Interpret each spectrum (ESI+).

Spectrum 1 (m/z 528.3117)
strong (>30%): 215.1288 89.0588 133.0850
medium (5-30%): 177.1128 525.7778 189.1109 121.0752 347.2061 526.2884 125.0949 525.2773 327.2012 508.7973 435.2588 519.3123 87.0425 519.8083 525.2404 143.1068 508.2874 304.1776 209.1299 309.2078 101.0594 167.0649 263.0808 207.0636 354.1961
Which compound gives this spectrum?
Low-mass fragments fit 143.1068 C8H15O2+, 121.0752 C7H9N2+, 101.0594 C5H9O2+. Observed at 3.9 min.

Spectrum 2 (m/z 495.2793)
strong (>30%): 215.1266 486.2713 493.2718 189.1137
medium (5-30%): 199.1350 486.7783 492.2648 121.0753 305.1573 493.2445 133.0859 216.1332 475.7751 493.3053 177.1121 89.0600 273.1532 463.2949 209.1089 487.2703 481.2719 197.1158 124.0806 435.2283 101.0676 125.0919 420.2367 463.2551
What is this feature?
Ion formula probably C23H43O11+. A better scan would help confirm this. Much of the strong signal is not assigned to this ion. Observed at 3.9 min.

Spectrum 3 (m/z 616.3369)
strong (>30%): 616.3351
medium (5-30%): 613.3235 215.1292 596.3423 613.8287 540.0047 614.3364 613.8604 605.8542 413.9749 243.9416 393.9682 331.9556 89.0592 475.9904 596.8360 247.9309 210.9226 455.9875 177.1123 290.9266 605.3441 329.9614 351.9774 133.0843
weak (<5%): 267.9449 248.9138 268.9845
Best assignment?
Low-mass fragments fit 89.0592 C4H9O2+. Observed at 4.0 min.

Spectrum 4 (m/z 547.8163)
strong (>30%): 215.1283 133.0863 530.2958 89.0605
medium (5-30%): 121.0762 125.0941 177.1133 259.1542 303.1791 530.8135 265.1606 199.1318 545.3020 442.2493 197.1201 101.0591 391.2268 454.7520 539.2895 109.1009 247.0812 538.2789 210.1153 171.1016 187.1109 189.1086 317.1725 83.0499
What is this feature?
Low-mass fragments fit 171.1016 C9H15O3+, 133.0863 C6H13O3+, 121.0762 C7H9N2+, 109.1009 C8H13+. Observed at 3.9 min.

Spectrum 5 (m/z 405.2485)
strong (>30%): 245.1384 [C12H21O5+] 217.1441 [C11H21O4+] 387.2389 189.1116 [C9H17O4+]
medium (5-30%): 227.1267 [C12H19O4+] 403.2238 369.2293 388.2437 218.1478 125.0957 [C8H13O+] 171.0987 246.1437 107.0855 [C8H11+] 370.2250 293.2166 83.0490 [C5H7O+] 195.0943 285.1735 200.1369 97.0971 161.1003 85.0643 [C5H9O+] 143.1070 [C8H15O2+] 357.1198 181.1180 249.1103 370.1795 313.2044
What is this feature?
Ion formula probably C20H37O8+. A better scan would help confirm this. Observed at 4.0 min.

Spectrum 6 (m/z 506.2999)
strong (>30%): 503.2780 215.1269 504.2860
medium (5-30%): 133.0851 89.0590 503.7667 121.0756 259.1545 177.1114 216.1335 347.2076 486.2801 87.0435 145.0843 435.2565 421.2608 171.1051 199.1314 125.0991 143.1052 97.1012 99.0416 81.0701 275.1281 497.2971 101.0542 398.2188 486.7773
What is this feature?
Low-mass fragments fit 121.0756 C7H9N2+, 97.1012 C7H13+, 89.0590 C4H9O2+, 87.0435 C4H7O2+, 81.0701 C6H9+. Observed at 3.9 min.

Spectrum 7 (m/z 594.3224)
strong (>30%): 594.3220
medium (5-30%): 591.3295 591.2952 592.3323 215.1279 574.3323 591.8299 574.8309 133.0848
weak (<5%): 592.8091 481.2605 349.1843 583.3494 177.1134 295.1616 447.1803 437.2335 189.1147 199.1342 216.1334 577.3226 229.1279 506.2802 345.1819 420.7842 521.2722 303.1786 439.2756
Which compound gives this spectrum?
Ion formula probably C24H49N3NaO12+. Another ion of the same compound would help confirm this. Observed at 4.0 min.

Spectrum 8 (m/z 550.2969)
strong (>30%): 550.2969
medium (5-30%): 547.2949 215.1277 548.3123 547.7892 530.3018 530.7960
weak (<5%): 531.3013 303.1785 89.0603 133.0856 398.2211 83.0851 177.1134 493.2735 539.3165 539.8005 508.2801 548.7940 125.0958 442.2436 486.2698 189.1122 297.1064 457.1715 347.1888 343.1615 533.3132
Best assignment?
Low-mass fragments fit 133.0856 C6H13O3+, 125.0958 C8H13O+, 89.0603 C4H9O2+, 83.0851 C6H11+. Observed at 3.9 min.

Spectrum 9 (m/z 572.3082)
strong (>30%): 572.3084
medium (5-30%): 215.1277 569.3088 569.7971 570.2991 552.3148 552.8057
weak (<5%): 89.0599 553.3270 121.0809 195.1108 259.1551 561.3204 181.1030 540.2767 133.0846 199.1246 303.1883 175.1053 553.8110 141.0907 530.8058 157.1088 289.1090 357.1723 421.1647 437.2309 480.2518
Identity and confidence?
Low-mass fragments fit 141.0907 C8H13O2+, 89.0599 C4H9O2+. Observed at 3.9 min.

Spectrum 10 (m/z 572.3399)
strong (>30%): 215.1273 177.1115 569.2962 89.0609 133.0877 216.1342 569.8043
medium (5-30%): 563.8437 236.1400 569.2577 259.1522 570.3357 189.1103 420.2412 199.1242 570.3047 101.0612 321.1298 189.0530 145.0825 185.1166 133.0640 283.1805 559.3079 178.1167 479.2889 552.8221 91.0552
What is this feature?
Ion formula probably C24H50N3O12+. A better scan would help confirm this. Observed at 4.0 min.

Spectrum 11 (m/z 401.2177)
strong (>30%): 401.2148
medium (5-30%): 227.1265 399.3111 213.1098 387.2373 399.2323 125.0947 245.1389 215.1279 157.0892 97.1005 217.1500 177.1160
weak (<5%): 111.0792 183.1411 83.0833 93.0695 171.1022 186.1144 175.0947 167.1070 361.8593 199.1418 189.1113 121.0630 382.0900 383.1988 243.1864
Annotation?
Ion formula probably C20H33O8+. A better scan would help confirm this. Observed at 4.0 min.

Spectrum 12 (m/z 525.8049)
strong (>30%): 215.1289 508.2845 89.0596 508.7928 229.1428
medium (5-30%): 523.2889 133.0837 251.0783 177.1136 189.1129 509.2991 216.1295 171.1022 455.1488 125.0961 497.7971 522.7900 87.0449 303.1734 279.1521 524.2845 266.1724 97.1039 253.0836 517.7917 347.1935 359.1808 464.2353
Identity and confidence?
Low-mass fragments fit 125.0961 C8H13O+, 89.0596 C4H9O2+. Observed at 3.9 min.

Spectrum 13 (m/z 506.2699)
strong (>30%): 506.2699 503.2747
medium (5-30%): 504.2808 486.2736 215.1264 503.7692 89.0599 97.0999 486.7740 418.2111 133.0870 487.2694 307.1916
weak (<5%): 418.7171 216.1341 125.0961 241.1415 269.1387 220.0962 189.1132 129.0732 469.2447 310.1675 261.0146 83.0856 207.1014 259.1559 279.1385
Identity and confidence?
Low-mass fragments fit 125.0961 C8H13O+, 89.0599 C4H9O2+, 83.0856 C6H11+. Observed at 3.9 min.

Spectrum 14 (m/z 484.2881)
strong (>30%): 215.1277 [C11H19O4+] 133.0864 [C6H13O3+] 177.1120 [C8H17O4+] 464.2650
medium (5-30%): 481.2492 125.0957 [C8H13O+] 121.0736 481.7457 475.2827 229.1430 [C12H21O4+] 216.1296 89.0577 347.2026 482.2429 303.1714 97.0995 199.1274 145.0870 354.1903 [C18H28NO6+] 464.7629 161.0950 [C11H13O+] 304.1824 189.1116 [C9H17O4+] 283.1517 255.1296 340.1957 [C14H30NO8+] 435.2567 466.2851
Which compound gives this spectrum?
Ion formula probably C25H42NO8+. A better scan would help confirm this. Observed at 3.9 min.

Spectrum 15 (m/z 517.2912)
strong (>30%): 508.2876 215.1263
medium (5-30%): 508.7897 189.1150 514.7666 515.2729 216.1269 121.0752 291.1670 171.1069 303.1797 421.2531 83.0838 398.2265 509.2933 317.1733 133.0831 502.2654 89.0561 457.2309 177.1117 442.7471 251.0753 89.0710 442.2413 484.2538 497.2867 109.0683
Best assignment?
Low-mass fragments fit 121.0752 C7H9N2+, 89.0710 C3H9N2O+. Observed at 3.9 min.
